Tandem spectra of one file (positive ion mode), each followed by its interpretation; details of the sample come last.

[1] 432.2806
70.0658 = 4; 74.0969 = 19; 89.0602 = 100 <C4H9O2+>; 133.0861 = 41 <C6H13O3+>; 177.1120 = 7 <C8H17O4+>; 224.2176 = 5
Result: Likely Nonaethylene glycol, OCCOCCOCCOCCOCCOCCOCCOCCOCCO (C18H38O10, [M+NH4]+). Likely class: Organooxygen compounds. Retention 262 s.
Chance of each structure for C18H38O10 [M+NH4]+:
- Nonaethylene glycol, OCCOCCOCCOCCOCCOCCOCCOCCOCCO (0.84)
- not listed (0.16)

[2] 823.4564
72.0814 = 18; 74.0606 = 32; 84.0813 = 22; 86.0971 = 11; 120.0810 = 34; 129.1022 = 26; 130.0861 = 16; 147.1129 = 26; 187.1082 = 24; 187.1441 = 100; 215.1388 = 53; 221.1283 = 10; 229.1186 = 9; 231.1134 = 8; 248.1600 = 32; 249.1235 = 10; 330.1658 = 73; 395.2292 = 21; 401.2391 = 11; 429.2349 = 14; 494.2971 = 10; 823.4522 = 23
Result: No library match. No confident formula. Low-mass fragments fit 147.1129 C6H15N2O2+, 130.0861 C6H12NO2+, 129.1022 C6H13N2O+, 120.0810 C8H10N+, 86.0971 C5H12N+, 84.0813 C5H10N+, 74.0606 C3H8NO+, 72.0814 C4H10N+. Retention 263 s.

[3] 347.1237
55.0185 = 9 <C3H3O+>; 92.0498 = 14 <C6H6N+>; 120.0444 = 9 <C7H6NO+>; 138.0548 = 26 <C7H8NO2+>; 164.0706 = 19 <C9H10NO2+>; 166.0496 = 23 <C8H8NO3+>; 182.0806 = 28; 226.0869 = 56 <C14H12NO2+>; 240.1022 = 11 <C15H14NO2+>; 241.0974 = 53 <C14H13N2O2+>; 255.1130 = 9 <C15H15N2O2+ (C2H4O4 lost)>; 256.0985 = 10; 259.1062 = 11; 268.0968 = 29 <C16H14NO3+ (CH5NO3 lost)>; 269.0926 = 31 <C15H13N2O3+ (C2H6O3 lost)>; 283.1066 = 18 <C13H17NO6+•>; 286.1064 = 16; 287.1024 = 52 <C15H15N2O4+ (C2H4O2 lost)>; 301.1179 = 56; 311.1016 = 17; 319.1260 = 15; 347.1234 = 100 <C17H19N2O6+ precursor>
Result: C17H19N2O6+; most likely C17H18N2O6 as [M+H]+. No structure assigned. Retention 266 s.

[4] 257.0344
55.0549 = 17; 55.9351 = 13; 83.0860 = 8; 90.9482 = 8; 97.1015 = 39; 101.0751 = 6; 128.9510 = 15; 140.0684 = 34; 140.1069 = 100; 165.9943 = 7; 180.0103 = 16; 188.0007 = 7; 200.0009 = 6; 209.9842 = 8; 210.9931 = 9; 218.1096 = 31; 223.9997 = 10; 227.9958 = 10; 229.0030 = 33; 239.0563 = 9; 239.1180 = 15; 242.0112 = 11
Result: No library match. No confident formula. Neutral losses: C2H4 to 229.0030. Retention 268 s.

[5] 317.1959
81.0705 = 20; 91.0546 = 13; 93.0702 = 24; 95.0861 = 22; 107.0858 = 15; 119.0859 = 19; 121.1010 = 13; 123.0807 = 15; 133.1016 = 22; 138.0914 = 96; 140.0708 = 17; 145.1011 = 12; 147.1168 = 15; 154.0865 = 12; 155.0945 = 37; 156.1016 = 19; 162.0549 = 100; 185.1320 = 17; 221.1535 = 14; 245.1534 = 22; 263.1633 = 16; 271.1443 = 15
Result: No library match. No confident formula. Low-mass fragments fit 154.0865 C8H12NO2+, 140.0708 C7H10NO2+, 138.0914 C8H12NO+, 123.0807 C8H11O+, 121.1010 C9H13+, 107.0858 C8H11+, 95.0861 C7H11+, 93.0702 C7H9+, 91.0546 C7H7+, 81.0705 C6H9+. Retention 271 s.

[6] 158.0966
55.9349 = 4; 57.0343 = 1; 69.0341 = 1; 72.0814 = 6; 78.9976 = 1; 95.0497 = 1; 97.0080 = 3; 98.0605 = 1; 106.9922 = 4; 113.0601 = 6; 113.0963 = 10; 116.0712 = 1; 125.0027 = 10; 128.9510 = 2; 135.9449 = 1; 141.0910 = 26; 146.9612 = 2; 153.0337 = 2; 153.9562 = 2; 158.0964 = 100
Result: Tentative composition C11H12N+. This ion alone may not settle the call. Retention 276 s.

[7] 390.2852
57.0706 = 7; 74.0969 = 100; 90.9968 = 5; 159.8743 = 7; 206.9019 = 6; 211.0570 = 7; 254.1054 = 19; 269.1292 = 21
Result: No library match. Tentative formulas, best first: C20H40NO6+ 0.20. Low-mass fragments fit 74.0969 C4H12N+. Retention 283 s.

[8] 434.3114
51.9968 = 4; 57.0705 = 13 <C4H9+>; 74.0970 = 100 <C4H12N+>; 86.0969 = 8 <C5H12N+>; 199.2134 = 5; 219.0081 = 18; 235.7840 = 5; 303.3210 = 9
Result: C22H44NO7+; most likely C22H43NO7 as [M+H]+. No structure assigned. Retention 285 s.
Chance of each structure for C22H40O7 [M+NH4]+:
- Agaric Acid, CCCCCCCCCCCCCCCCC(C(=O)O)C(O)(CC(=O)O)C(=O)O (0.13)
- not listed (0.87)

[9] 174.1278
57.0705 = 11 <C4H9+>; 88.0224 = 2; 89.9400 = 2; 89.9640 = 11; 107.9738 = 2; 117.9587 = 6; 118.0650 = 9 <C8H8N+ (C4H8 lost)>; 132.0808 = 23 <C9H10N+ (C3H6 lost)>; 135.9691 = 8; 144.0817 = 3 <C10H10N+ (C2H6 lost)>; 145.0886 = 6 <C10H11N+•>; 158.0964 = 2 <C11H12N+ (CH4 lost)>; 159.1042 = 10 <C11H13N+•>; 174.1276 = 100 <C12H16N+ precursor>
Result: Tentatively 2,2,4-Trimethyl-1,2-dihydroquinoline, CC1=CC(C)(C)Nc2ccccc21 (C12H15N, [M+H]+). Retention 286 s.
Chance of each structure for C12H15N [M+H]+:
- 2,2,4-Trimethyl-1,2-dihydroquinoline, CC1=CC(C)(C)Nc2ccccc21 (0.65)
- 3-tert-butyl-1H-indole, CC(C)(C)c1c[nH]c2ccccc12 (0.06)
- 2-tert-butyl-3H-indole, CC(C)(C)C1=Nc2ccccc2C1 (0.04)
- not listed (0.25)

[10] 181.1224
57.0706 = 22 <C4H9+>; 67.0547 = 4 <C5H7+>; 69.0706 = 5 <C5H9+>; 79.0549 = 7 <C6H7+>; 81.0706 = 8 <C6H9+>; 83.0498 = 22 <C5H7O+ (C6H10O lost)>; 91.0544 = 6 <C7H7+ (C4H10O2 lost)>; 93.0704 = 12 <C7H9+ (C4H8O2 lost)>; 95.0496 = 6 <C6H7O+ (C5H10O lost)>; 95.0858 = 4 <C7H11+ (C4H6O2 lost)>; 97.0647 = 11 <C6H9O+ (C5H8O lost)>; 107.0859 = 10 <C8H11+ (C3H6O2 lost)>; 119.0854 = 5 <C9H11+ (C2H6O2 lost)>; 121.0650 = 5 <C8H9O+ (C3H8O lost)>; 121.1014 = 23 <C9H13+ (C2H4O2 lost)>; 125.0598 = 52 <C7H9O2+ (C4H8 lost)>; 125.0957 = 4 <C8H13O+ (C3H4O lost)>; 135.0801 = 6 <C9H11O+ (C2H6O lost)>; 135.1165 = 10 <C10H15+ (CH2O2 lost)>; 145.1009 = 12 <C11H13+ (2 H2O lost)>; 163.1117 = 100 <C11H15O+ (H2O lost)>; 181.1214 = 40 <C11H17O2+ precursor>
Result: C11H17O2+; most likely C11H16O2 as [M+H]+. No structure assigned. Retention 286 s.
Chance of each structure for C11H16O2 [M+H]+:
- Dihydroactinidiolide, CC1(C)CCCC2(C)OC(=O)C=C12 (0.24)
- 4-(4-methylpent-3-enyl)-2,3-dihydropyran-6-one, CC(C)=CCCC1=CC(=O)OCC1 (0.05)
- not listed (0.71)

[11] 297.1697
67.0548 = 34 <C5H7+>; 69.0342 = 48 <C4H5O+>; 79.0549 = 42 <C6H7+>; 81.0704 = 57 <C6H9+>; 93.0703 = 56 <C7H9+>; 95.0495 = 50 <C6H7O+>; 95.0861 = 42 <C7H11+>; 105.0704 = 37 <C8H9+>; 107.0861 = 36 <C8H11+>; 109.0651 = 39 <C7H9O+>; 111.0444 = 49 <C6H7O2+>; 119.0857 = 42 <C9H11+>; 131.0858 = 47 <C10H11+>; 133.1012 = 46 <C10H13+>; 135.0807 = 45 <C9H11O+>; 145.1016 = 40 <C11H13+>; 153.0916 = 40 <C9H13O2+>; 159.1167 = 39 <C12H15+>; 201.1277 = 37 <C14H17O+ (C2H8O4 lost)>; 261.1478 = 48; 279.1588 = 44 <C16H23O4+ (H2O lost)>; 283.0305 = 100
Result: The ion is C16H25O5+. Retention 289 s.

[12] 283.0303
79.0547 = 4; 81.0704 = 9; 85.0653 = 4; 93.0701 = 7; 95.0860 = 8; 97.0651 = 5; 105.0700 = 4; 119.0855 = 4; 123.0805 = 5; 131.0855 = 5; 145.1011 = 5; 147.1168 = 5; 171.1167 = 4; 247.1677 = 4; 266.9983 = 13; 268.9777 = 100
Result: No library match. No confident formula. Low-mass fragments fit 81.0704 C6H9+. Retention 293 s.

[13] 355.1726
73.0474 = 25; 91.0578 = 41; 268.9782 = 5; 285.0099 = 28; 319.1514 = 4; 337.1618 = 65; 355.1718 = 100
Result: C16H28NaO7+; most likely C16H28O7 as [M+Na]+. No structure assigned. Retention 295 s.

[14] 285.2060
67.0549 = 53 <C5H7+>; 79.0548 = 56 <C6H7+>; 81.0704 = 100 <C6H9+>; 85.0655 = 43 <C5H9O+>; 91.0549 = 28 <C7H7+>; 93.0703 = 73 <C7H9+>; 95.0860 = 94 <C7H11+>; 99.0807 = 33 <C6H11O+>; 107.0860 = 69 <C8H11+>; 109.1016 = 46 <C8H13+>; 119.0860 = 32 <C9H11+>; 121.1014 = 58 <C9H13+>; 133.1012 = 53 <C10H13+>; 135.1171 = 39 <C10H15+>; 147.1170 = 65 <C11H15+>; 171.1169 = 32 <C13H15+>; 189.1636 = 28 <C14H21+ (C2H8O4 lost)>; 213.1636 = 31 <C16H21+ (H8O4 lost)>; 216.8523 = 50; 249.1839 = 45; 268.9773 = 69; 270.9794 = 46
Result: The ion is C16H29O4+. A better scan would help confirm this. Retention 300 s.

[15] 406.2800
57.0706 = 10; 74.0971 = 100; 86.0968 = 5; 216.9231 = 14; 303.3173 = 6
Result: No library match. Tentative formulas, best first: C20H40NO7+ 0.32. Low-mass fragments fit 86.0968 C5H12N+, 74.0971 C4H12N+. Retention 300 s.

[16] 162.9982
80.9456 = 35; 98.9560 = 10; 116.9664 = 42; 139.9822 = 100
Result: Likely inorganic or metal-containing ion. Retention 302 s.

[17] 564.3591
70.0658 = 15; 72.0814 = 6; 84.0448 = 5; 86.0971 = 9; 87.0445 = 5 <C4H7O2+>; 89.0602 = 100 <C4H9O2+>; 133.0861 = 42 <C6H13O3+>; 177.1123 = 6 <C8H17O4+>; 215.1386 = 5; 550.6525 = 4
Result: Likely dodecaethylene glycol, OCCOCCOCCOCCOCCOCCOCCOCCOCCOCCOCCOCCO (C24H50O13, [M+NH4]+). Likely class: Organooxygen compounds. Retention 304 s.
Chance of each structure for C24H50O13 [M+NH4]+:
- dodecaethylene glycol, OCCOCCOCCOCCOCCOCCOCCOCCOCCOCCOCCOCCO (0.78)
- not listed (0.22)

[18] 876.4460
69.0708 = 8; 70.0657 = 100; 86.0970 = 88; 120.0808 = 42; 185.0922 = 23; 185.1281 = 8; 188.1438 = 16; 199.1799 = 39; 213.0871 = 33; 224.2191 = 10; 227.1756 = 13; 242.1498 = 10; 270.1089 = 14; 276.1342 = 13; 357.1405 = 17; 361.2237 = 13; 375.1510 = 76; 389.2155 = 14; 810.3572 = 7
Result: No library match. No confident formula. Low-mass fragments fit 120.0808 C8H10N+, 86.0970 C5H12N+, 70.0657 C4H8N+. Retention 307 s.

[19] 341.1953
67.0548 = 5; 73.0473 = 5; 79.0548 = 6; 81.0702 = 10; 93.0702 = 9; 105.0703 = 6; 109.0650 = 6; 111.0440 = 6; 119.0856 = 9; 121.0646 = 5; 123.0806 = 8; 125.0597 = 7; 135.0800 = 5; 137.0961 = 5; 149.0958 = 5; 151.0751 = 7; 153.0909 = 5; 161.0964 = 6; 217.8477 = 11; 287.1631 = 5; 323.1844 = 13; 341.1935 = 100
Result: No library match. No confident formula. Neutral losses: H2O to 323.1844. Low-mass fragments fit 137.0961 C9H13O+, 125.0597 C7H9O2+, 123.0806 C8H11O+, 119.0856 C9H11+, 111.0440 C6H7O2+, 109.0650 C7H9O+, 105.0703 C8H9+, 93.0702 C7H9+, 81.0702 C6H9+, 79.0548 C6H7+, 67.0548 C5H7+. Retention 309 s.

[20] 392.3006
57.0706 = 9 <C4H9+>; 74.0970 = 100 <C4H12N+>; 136.0756 = 27 <C8H10NO+>; 271.1443 = 5; 289.1549 = 4
Result: Tentative composition C20H42NO6+. Retention 311 s.

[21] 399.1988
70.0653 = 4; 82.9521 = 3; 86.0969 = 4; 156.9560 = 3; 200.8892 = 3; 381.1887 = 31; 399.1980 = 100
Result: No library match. Tentative formulas, best first: C22H25F2N4O+ 0.83. Top candidate: [M+H]+ of C22H24F2N4O. Assuming C22H25F2N4O+: main product ions: 381.1887 C22H23F2N4+, 86.0969 C5H12N+, 70.0653 C4H8N+. Neutral losses: H2O to 381.1887. Retention 313 s.

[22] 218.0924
145.0762 = 10 <C9H9N2+ (C2H3NO2 lost)>; 173.0709 = 100 <C10H9N2O+ (CH3NO lost)>; 194.9427 = 7; 218.0924 = 26 <C11H12N3O2+ precursor>
Result: C11H12N3O2+; most likely C11H11N3O2 as [M+H]+. No structure assigned. Retention 314 s.

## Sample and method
Organism: Nostoc sp. PCC 7120
MS platform: Q Exactive HF
Study design: A panel of cyanobacterial strains was grown and sampled as culture supernatant (solid-phase extracted) and as cell pellet extract for non-targeted LC-MS/MS metabolomics. The study supports a native metabolomics screen for chymotrypsin-binding protease inhibitors. Blanks, a medium control and a QC are included.
Extract: solid-phase extraction of supernatant
Material: culture supernatant (SPE)
Method: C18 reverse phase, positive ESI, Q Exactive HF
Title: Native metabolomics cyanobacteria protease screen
